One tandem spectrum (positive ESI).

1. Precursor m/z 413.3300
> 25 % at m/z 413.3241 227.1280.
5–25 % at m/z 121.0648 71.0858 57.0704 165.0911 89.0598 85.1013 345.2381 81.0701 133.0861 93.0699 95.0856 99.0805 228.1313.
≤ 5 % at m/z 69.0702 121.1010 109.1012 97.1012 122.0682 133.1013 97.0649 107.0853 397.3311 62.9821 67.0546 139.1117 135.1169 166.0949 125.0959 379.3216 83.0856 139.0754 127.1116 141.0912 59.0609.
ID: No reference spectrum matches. No confident formula. By mass alone: 135.1169 C10H15+, 133.1013 C10H13+, 121.1010 C9H13+, 109.1012 C8H13+, 107.0853 C8H11+, 97.1012 C7H13+, 95.0856 C7H11+, 93.0699 C7H9+, 89.0598 C4H9O2+, 85.1013 C6H13+, 83.0856 C6H11+, 81.0701 C6H9+, 71.0858 C5H11+, 69.0702 C5H9+, 67.0546 C5H7+, 59.0609 C2H7N2+, 57.0704 C4H9+. tR 5.1 min.

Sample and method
Sample origin: Homo sapiens
Mass spectrometer: Q Exactive
Sample: extract: ethanol-water (9:1); material: arm skin swab; time: day 7; method: C18 reverse phase, positive ESI, Q Exactive
Keywords: SEED, untargeted metabolomics, fecal
MassIVE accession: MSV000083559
